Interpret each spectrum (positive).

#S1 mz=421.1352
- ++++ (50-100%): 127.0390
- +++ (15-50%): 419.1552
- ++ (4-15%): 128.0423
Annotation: Tentatively Cc1occc(=O)c1OC1OC(COC2OCC(O)(CO)C2O)C(O)C(O)C1O or a related isomer (C17H24O12, [M+H]+). Estimated probability 0.61. RT = 0.7 min.
Peak assignments: m/z 127.0390 C6H7O3+
Structure candidates for C17H24O12 [M+H]+, most likely first: 12% Cc1occc(=O)c1OC1OC(COC2OCC(O)(CO)C2O)C(O)C(O)C1O; 88% something else

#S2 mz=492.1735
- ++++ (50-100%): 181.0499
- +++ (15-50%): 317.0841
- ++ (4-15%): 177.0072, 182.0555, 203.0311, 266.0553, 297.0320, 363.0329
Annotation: C20H30NO13+; most likely C20H26O13 as [M+NH4]+. No structure assigned. This ion alone may not settle the call. Estimated probability 0.89. RT = 2.6 min.
Peak assignments: m/z 181.0499 C9H9O4+

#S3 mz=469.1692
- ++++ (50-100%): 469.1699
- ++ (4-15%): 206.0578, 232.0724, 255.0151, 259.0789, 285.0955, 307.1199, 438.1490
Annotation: Tentatively COc1cc(C=CCO)cc(OC)c1OC(CO)COC1OC(CO)C(O)C(O)C1O or a related isomer (C20H30O11, [M+Na]+). Class: Organooxygen compounds. This scan alone may not settle the call. Estimated probability 0.58. RT = 3.3 min.
Peak assignments: m/z 206.0578 C11H10O4+•; m/z 255.0151 C10H7O8+; m/z 259.0789 C9H16NaO7+; m/z 285.0955 C11H18NaO7+; m/z 307.1199 C16H19O6+; m/z 438.1490 C19H27NaO10+•; m/z 469.1699 C20H30NaO11+ (precursor)
Structure candidates for C20H30O11 [M+Na]+, most likely first: 58% COc1cc(C=CCO)cc(OC)c1OC(CO)COC1OC(CO)C(O)C(O)C1O; 42% something else

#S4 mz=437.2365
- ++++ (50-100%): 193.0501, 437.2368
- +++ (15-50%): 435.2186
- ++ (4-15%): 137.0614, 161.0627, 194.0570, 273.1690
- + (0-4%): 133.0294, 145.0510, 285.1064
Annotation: [M+Na]+ of C18H38O10, probably Nonaethylene glycol, OCCOCCOCCOCCOCCOCCOCCOCCOCCO. This ion alone may not settle the call. Estimated probability 0.72. RT = 3.5 min.
Peak assignments: m/z 133.0294 C8H5O2+; m/z 193.0501 C10H9O4+; m/z 273.1690 C12H26NaO5+; m/z 437.2368 C18H38NaO10+ (precursor)

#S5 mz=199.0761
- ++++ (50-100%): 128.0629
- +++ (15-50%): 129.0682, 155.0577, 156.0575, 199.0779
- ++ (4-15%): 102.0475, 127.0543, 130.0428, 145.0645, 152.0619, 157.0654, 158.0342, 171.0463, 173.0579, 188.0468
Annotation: Tentative composition C13H11O2+. Estimated probability 0.86. RT = 3.6 min.
Peak assignments: m/z 127.0543 C10H7+; m/z 128.0629 C10H8+•; m/z 145.0645 C10H9O+; m/z 156.0575 C11H8O+•; m/z 157.0654 C11H9O+; m/z 199.0779 C13H11O2+ (precursor)
Structure candidates for C13H10O2 [M+H]+, most likely first: 8% 1H-cyclopropa[a]azulen-4-yl acetate, CC(=O)Oc1ccc2cc3c(c-2cc1)C3; 8% 10aH-benzo[g]chromen-3-ol, OC1=COC2C=c3ccccc3=CC2=C1; 5% 6-methoxy-2H-acenaphthylen-1-one, COc1ccc2c3c(cccc13)CC2=O; 79% something else

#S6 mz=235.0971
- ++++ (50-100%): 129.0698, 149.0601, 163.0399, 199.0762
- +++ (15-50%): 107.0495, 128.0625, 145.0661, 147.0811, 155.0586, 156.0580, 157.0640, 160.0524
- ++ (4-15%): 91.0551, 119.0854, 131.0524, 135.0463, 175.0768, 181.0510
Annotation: C13H15O4+; most likely C13H14O4 as [M+H]+. No structure assigned. Estimated probability 0.82. RT = 3.6 min.
Peak assignments: m/z 91.0551 C7H7+; m/z 107.0495 C7H7O+; m/z 119.0854 C9H11+; m/z 128.0625 C10H8+•; m/z 129.0698 C10H9+; m/z 147.0811 C10H11O+; m/z 149.0601 C9H9O2+; m/z 156.0580 C11H8O+•; m/z 160.0524 C10H8O2+•; m/z 163.0399 C9H7O3+; m/z 175.0768 C11H11O2+; m/z 181.0510 C9H9O4+; m/z 199.0762 C13H11O2+
Structure candidates for C13H14O4 [M+H]+, most likely first: 31% C=C(CO)C1Oc2ccc(C(C)=O)cc2C1O; 14% C=C(CO)C1Oc2cc(C(C)=O)ccc2C1O; 7% CC(=O)c1ccc2c(c1)C=CC(O)(CO)CO2; 48% something else

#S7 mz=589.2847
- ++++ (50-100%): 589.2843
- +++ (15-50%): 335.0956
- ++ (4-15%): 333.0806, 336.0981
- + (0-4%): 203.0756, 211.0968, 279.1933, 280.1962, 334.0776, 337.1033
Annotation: Tentative composition C26H46NaO13+. Estimated probability 0.88. RT = 3.7 min.
Peak assignments: m/z 211.0968 C11H15O4+; m/z 279.1933 C15H28NaO3+; m/z 335.0956 C11H20NaO10+

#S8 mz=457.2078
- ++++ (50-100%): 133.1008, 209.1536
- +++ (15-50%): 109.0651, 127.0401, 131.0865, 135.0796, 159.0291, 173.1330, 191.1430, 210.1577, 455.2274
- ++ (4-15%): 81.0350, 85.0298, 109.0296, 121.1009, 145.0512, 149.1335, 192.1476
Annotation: C22H33O10+; most likely C22H32O10 as [M+H]+. No structure assigned. Estimated probability 0.81. RT = 3.8 min.
Peak assignments: m/z 109.0296 C6H5O2+; m/z 109.0651 C7H9O+; m/z 121.1009 C9H13+; m/z 127.0401 C6H7O3+; m/z 131.0865 C10H11+; m/z 133.1008 C10H13+; m/z 149.1335 C11H17+; m/z 159.0291 C6H7O5+; m/z 173.1330 C13H17+; m/z 191.1430 C13H19O+; m/z 209.1536 C13H21O2+
Structure candidates for C22H32O10 [M+H]+, most likely first: 9% CC1=CC(=O)CC(C)(C)C1C=CC(C)OC1OC(COC(=O)CC(=O)O)C(O)C(O)C1O (in silico); 5% CC(=O)C=CC1=C(C)CC(OC2OC(COC(=O)CC(=O)O)C(O)C(O)C2O)CC1(C)C (in silico); 86% something else

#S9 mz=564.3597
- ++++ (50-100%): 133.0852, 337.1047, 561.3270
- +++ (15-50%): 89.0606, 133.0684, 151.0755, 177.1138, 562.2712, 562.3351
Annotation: Tentative composition C24H54NO13+. Some main peaks are unassigned, so the spectrum may be mixed. RT = 3.8 min

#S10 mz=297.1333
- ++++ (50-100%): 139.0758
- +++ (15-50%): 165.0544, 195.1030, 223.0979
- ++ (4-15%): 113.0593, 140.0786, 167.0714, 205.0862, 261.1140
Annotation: Tentative composition C15H21O6+. Estimated probability 0.84. RT = 3.9 min.
Peak assignments: m/z 113.0593 C6H9O2+; m/z 139.0758 C8H11O2+; m/z 165.0544 C9H9O3+; m/z 195.1030 C11H15O3+; m/z 205.0862 C12H13O3+; m/z 223.0979 C12H15O4+; m/z 261.1140 C15H17O4+
Structure candidates for C15H20O6 [M+H]+, most likely first: 14% CC1(C(=O)OCC2CO2)CC=CCC1C(=O)OCC1CO1; 86% something else

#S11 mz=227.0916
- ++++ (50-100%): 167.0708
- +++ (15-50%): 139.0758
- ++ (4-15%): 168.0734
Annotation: C11H15O5+; most likely C11H14O5 as [M+H]+. No structure assigned. Estimated probability 0.88. RT = 3.9 min.
Peak assignments: m/z 139.0758 C8H11O2+

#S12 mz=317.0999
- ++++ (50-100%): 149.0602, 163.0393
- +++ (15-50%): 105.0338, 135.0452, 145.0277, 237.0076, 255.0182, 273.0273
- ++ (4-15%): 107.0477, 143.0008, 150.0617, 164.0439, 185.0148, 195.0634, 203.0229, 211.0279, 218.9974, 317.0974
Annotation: Tentative composition C15H18NaO6+. Estimated probability 0.61. RT = 4.1 min.
Peak assignments: m/z 105.0338 C7H5O+; m/z 107.0477 C5H8NaO+; m/z 135.0452 C8H7O2+; m/z 149.0602 C9H9O2+; m/z 163.0393 C9H7O3+; m/z 195.0634 C8H12NaO4+; m/z 317.0974 C15H18NaO6+ (precursor)

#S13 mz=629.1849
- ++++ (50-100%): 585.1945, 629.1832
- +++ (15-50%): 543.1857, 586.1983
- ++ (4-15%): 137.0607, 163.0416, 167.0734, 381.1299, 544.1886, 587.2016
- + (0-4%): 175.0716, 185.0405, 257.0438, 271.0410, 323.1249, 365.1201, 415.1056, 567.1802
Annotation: C29H34NaO14+; most likely C29H34O14 as [M+Na]+. No structure assigned. Estimated probability 0.81. RT = 4.2 min.
Peak assignments: m/z 137.0607 C8H9O2+; m/z 323.1249 C18H20NaO4+; m/z 365.1201 C16H22NaO8+; m/z 381.1299 C20H22NaO6+; m/z 543.1857 C26H32NaO11+; m/z 585.1945 C28H34NaO12+; m/z 629.1832 C29H34NaO14+ (precursor)

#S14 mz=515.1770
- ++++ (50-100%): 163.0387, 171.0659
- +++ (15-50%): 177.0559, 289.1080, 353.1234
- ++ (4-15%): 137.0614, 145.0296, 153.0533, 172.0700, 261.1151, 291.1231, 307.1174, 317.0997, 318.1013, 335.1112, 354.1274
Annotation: Tentative composition C23H31O13+. Estimated probability 0.88. RT = 4.3 min.
Peak assignments: m/z 145.0296 C9H5O2+; m/z 163.0387 C9H7O3+; m/z 171.0659 C8H11O4+; m/z 177.0559 C10H9O3+; m/z 289.1080 C16H17O5+; m/z 291.1231 C16H19O5+; m/z 307.1174 C16H19O6+; m/z 335.1112 C17H19O7+; m/z 353.1234 C17H21O8+

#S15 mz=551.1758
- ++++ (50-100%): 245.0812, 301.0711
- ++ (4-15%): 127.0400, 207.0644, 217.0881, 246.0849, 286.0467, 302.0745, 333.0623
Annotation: C26H31O13+; most likely C26H30O13 as [M+H]+. No structure assigned. Estimated probability 0.74. RT = 4.4 min.
Peak assignments: m/z 127.0400 C6H7O3+; m/z 207.0644 C11H11O4+; m/z 245.0812 C14H13O4+; m/z 286.0467 C15H10O6+•; m/z 301.0711 C16H13O6+; m/z 333.0623 C16H13O8+

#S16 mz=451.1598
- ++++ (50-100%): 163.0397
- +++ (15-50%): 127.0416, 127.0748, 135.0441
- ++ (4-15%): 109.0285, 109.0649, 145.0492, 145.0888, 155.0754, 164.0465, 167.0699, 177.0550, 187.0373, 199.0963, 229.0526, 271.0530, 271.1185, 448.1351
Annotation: Tentative composition C22H27O10+. Estimated probability 0.61. RT = 4.5 min.
Peak assignments: m/z 109.0285 C6H5O2+; m/z 109.0649 C7H9O+; m/z 127.0748 C7H11O2+; m/z 135.0441 C8H7O2+; m/z 145.0492 C6H9O4+; m/z 163.0397 C9H7O3+; m/z 177.0550 C10H9O3+; m/z 199.0963 C10H15O4+; m/z 271.1185 C13H19O6+

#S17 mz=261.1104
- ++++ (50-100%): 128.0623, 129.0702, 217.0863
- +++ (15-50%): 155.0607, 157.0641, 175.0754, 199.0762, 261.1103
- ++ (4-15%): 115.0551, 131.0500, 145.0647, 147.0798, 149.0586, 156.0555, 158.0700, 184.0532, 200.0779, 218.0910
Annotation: Tentative composition C13H18NaO4+. RT = 4.6 min

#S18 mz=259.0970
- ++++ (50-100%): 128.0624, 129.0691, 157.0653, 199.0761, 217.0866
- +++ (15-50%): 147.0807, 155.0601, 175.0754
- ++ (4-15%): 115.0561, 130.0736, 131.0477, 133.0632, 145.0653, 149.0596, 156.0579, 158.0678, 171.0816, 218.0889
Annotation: Tentatively Acetomenaphthone, CC(=O)Oc1cc(C)c(OC(C)=O)c2ccccc12 (C15H14O4, [M+H]+). Class: Naphthalenes. Estimated probability 0.58. RT = 4.6 min.
Peak assignments: m/z 128.0624 C10H8+•; m/z 145.0653 C10H9O+; m/z 147.0807 C10H11O+; m/z 149.0596 C9H9O2+; m/z 156.0579 C11H8O+•; m/z 157.0653 C11H9O+; m/z 171.0816 C12H11O+; m/z 175.0754 C11H11O2+; m/z 199.0761 C13H11O2+; m/z 217.0866 C13H13O3+
Structure candidates for C15H14O4 [M+H]+, most likely first: 58% Acetomenaphthone, CC(=O)Oc1cc(C)c(OC(C)=O)c2ccccc12; 4% (4-acetyloxy-3-methylnaphthalen-2-yl) acetate, CC(=O)Oc1cc2ccccc2c(OC(C)=O)c1C; 3% (5-acetyloxy-6-methylnaphthalen-1-yl) acetate, CC(=O)Oc1cccc2c(OC(C)=O)c(C)ccc12; 35% something else

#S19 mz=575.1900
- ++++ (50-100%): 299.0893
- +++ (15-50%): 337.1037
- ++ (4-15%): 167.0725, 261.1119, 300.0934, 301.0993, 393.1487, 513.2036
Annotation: Tentative composition C30H32NaO10+. Estimated probability 0.79. RT = 4.7 min.
Peak assignments: m/z 261.1119 C15H17O4+; m/z 299.0893 C15H16NaO5+; m/z 337.1037 C18H18NaO5+

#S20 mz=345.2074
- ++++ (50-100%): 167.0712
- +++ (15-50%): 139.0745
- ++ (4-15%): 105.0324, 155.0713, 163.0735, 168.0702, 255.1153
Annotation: Tentative composition C21H29O4+. Estimated probability 0.81. RT = 4.7 min

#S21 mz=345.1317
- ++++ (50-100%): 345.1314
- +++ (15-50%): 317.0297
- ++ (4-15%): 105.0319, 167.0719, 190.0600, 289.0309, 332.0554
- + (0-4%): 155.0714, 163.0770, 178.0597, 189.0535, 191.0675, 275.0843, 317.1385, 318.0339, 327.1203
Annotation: Ion formula C17H22NaO6+; adduct and structure open. This ion alone may not settle the call. RT = 4.8 min

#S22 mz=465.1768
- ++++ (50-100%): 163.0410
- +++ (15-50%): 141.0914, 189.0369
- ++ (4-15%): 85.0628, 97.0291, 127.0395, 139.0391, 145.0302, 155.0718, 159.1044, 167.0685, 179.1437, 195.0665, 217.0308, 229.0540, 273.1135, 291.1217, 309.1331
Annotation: Fragments with one fitting formula: 127.0395 C6H7O3+, 97.0291 C5H5O2+. RT = 4.8 min

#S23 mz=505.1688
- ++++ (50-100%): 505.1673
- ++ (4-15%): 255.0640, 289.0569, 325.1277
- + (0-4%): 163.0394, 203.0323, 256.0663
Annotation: Tentative composition C23H30NaO11+. Estimated probability 0.68. RT = 4.8 min.
Peak assignments: m/z 163.0394 C9H7O3+; m/z 203.0323 C9H8NaO4+; m/z 255.0640 C13H12NaO4+; m/z 289.0569 C11H13O9+; m/z 505.1673 C23H30NaO11+ (precursor)

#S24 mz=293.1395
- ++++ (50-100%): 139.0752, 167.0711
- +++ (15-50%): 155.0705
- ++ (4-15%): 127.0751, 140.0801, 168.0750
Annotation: Tentative composition C16H21O5+. Estimated probability 0.75. RT = 5.0 min.
Peak assignments: m/z 127.0751 C7H11O2+; m/z 139.0752 C8H11O2+
Structure candidates for C16H20O5 [M+H]+, most likely first: 12% CC(=O)OC(C1CCC(=O)O1)C1C2C=CC=CC(O2)C1C; 88% something else

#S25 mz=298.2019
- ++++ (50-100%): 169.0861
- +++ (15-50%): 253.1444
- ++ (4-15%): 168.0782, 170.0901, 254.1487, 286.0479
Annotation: Tentative composition C16H28NO4+. Estimated probability 0.71. RT = 5.0 min.
Peak assignments: m/z 168.0782 C9H12O3+•; m/z 169.0861 C9H13O3+; m/z 253.1444 C14H21O4+

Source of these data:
Source given for the study: food metagenome
MS platform: maXis
Material: curry plant
Setting: food
Method: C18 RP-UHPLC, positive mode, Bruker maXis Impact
Food type: Curry_plant
Extract: ethanol
Title: GFOP - Food subset - Ion Identity Networking
MassIVE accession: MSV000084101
